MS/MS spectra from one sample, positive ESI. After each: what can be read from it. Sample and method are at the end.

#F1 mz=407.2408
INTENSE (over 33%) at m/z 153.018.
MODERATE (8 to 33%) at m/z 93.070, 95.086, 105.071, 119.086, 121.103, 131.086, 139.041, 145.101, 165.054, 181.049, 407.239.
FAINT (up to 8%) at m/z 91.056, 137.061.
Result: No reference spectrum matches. No formula scored well. Fragments with one fitting formula: 145.101 C11H13+, 131.086 C10H11+, 119.086 C9H11+, 95.086 C7H11+, 93.070 C7H9+. Retention time: 478 s.

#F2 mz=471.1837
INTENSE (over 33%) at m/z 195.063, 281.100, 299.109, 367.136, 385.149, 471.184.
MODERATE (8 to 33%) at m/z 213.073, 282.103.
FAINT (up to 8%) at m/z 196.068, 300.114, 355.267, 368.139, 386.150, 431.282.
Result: Likely CC(O)CC(=O)OC(C)CC(=O)OC(C)CC(=O)OC(C)CC(=O)OC(C)CC(=O)O (C20H32O11, [M+Na]+). Likely class: Carboxylic acids and derivatives. Estimated probability 0.77. Retention time: 309 s.
Candidates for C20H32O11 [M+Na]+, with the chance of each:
  0.77 CC(O)CC(=O)OC(C)CC(=O)OC(C)CC(=O)OC(C)CC(=O)OC(C)CC(=O)O
  0.23 none of these
Peak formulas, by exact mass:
  471.184: precursor
  367.136: C16H24NaO8+
  299.109: C12H20NaO7+
  281.100: C12H18NaO6+
  195.063: C8H12NaO4+

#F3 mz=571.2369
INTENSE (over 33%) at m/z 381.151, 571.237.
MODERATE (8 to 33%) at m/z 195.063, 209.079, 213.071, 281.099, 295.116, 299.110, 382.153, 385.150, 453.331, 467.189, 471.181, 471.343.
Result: Ion C25H40NaO13+, likely [M+Na]+ of C25H40O13; structure open. Likely class: Carboxylic acids and derivatives. Estimated probability 0.95. Retention time: 358 s.
Candidates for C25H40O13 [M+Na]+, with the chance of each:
  0.18 COC(=O)CC(C)OC(=O)CC(C)OC(=O)CC(C)OC(=O)CC(C)OC(=O)CC(C)OC(=O)CC(C)O (in silico)
  0.04 CCC(O)C(=O)OC(CC)C(=O)OC(CC)C(=O)OC(CC)C(=O)OC(CC)C(=O)OC(CC)C(=O)OC
  0.78 none of these
Peak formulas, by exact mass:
  571.237: precursor
  467.189: C21H32NaO10+
  385.150: C18H25O9+
  299.110: C12H20NaO7+
  295.116: C13H20NaO6+
  281.099: C12H18NaO6+
  209.079: C9H14NaO4+
  195.063: C8H12NaO4+

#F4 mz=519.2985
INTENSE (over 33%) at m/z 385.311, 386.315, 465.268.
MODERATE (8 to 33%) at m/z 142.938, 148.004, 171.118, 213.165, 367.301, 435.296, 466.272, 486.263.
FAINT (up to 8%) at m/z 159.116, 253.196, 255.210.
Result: Ion formula C26H47O8S+; adduct and structure open. Retention time: 331 s.

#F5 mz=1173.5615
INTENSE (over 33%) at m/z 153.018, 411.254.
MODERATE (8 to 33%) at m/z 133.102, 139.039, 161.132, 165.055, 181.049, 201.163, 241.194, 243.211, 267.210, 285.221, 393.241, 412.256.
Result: Ion formula probably C64H85O20+. Another ion of the same compound would help confirm this. Estimated probability 0.82. Retention time: 409 s.
Peak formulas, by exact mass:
  411.254: C26H35O4+
  285.221: C20H29O+
  267.210: C20H27+
  243.211: C18H27+
  201.163: C15H21+
  181.049: C9H9O4+
  165.055: C9H9O3+
  161.132: C12H17+
  153.018: C7H5O4+
  139.039: C7H7O3+
  133.102: C10H13+

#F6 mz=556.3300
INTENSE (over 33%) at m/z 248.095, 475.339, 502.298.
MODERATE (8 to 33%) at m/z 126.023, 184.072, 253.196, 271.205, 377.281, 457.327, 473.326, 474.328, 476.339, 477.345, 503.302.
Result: Ion formula C29H50NO7S+; adduct and structure open. Likely class: Steroids and steroid derivatives. Estimated probability 0.95. Retention time: 332 s.
Candidates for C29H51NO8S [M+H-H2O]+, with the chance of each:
  0.13 CC(CCC(O)C(C)C1C(O)CC2C3C(O)CC4CC(O)CCC4(C)C3CCC21C)C(=O)NCCS(=O)(=O)O (in silico)
  0.87 none of these
Peak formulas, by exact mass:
  502.298: C29H44NO4S+
  473.326: C29H45O5+
  271.205: C19H27O+
  253.196: C19H25+
  248.095: C10H18NO4S+

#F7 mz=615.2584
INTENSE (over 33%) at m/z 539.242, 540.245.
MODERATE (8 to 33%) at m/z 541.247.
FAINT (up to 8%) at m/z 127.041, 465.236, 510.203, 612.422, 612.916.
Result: Ion formula probably C34H40NaO9+. Estimated probability 0.66. Retention time: 515 s.
Candidates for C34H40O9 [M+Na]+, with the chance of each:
  0.17 COc1cc(CC2CC#CC3CCCC34CCC(C4)Oc3cc(cc(O)c3O)C3CC(OC(=O)CO)CC2O3)ccc1O (in silico)
  0.83 none of these

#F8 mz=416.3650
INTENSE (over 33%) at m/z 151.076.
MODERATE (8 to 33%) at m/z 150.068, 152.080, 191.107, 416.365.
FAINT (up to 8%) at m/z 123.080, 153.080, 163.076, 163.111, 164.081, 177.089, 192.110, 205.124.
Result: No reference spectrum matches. Candidate ion formulas, none certain: C24H51NO2P+ 0.10. Retention time: 634 s.

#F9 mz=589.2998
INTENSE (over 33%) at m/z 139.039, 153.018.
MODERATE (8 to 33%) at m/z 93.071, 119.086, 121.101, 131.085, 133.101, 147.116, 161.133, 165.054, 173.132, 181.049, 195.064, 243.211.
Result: Ion formula probably C32H45O10+. Estimated probability 0.54. Retention time: 425 s.
Peak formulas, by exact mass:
  243.211: C18H27+
  181.049: C9H9O4+
  173.132: C13H17+
  165.054: C9H9O3+
  161.133: C12H17+
  153.018: C7H5O4+
  147.116: C11H15+
  139.039: C7H7O3+
  133.101: C10H13+
  131.085: C10H11+
  121.101: C9H13+
  119.086: C9H11+
  93.071: C7H9+

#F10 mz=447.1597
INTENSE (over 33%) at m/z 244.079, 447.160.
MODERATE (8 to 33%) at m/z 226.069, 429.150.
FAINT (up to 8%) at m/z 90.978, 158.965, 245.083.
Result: Ion C16H28N2NaO11+, likely [M+Na]+ of C16H28N2O11; structure open. Likely class: Organooxygen compounds. Estimated probability 0.88. Retention time: 745 s.
Candidates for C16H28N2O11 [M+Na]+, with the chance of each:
  0.41 NAGOS-2, CC(=O)NC1C(O)OC(CO)C(OC2OC(CO)C(O)C(O)C2NC(C)=O)C1O
  0.22 GlcpNAc-(1->3)-GalpNAc, CC(=O)NC1C(OC2C(O)C(CO)OC(O)C2NC(C)=O)OC(CO)C(O)C1O
  0.08 alpha-GalpNAc-(1->3)-GalfNAc, CC(=O)NC1C(OC2C(NC(C)=O)C(O)OC2C(O)CO)OC(CO)C(O)C1O
  0.06 CC(=O)NC1C(O)OC(COC2OC(CO)C(O)C(O)C2NC(C)=O)C(O)C1O
  0.23 none of these
Peak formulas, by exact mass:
  447.160: precursor
  429.150: C16H26N2NaO10+
  244.079: C8H15NNaO6+
  226.069: C8H13NNaO5+
  90.978: C3NaO2+

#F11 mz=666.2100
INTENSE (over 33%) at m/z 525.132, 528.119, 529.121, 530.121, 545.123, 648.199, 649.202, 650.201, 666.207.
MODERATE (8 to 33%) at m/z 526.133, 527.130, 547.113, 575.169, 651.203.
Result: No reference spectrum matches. Candidate ion formulas, none certain: C22H41N3O18P+ 0.10. Losses from the precursor: H2O to 648.199. Retention time: 296 s.

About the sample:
Organism: Kyphosus cinerascens
Instrument: maXis
Preparation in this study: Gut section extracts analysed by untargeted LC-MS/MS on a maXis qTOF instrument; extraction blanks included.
Material: gut (foregut or midgut)
Treatment: wild diet
Setting: wild-caught
Dataset: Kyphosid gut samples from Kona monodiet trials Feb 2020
Tags: fish, seaweed, digestion, metabolomics
Accession: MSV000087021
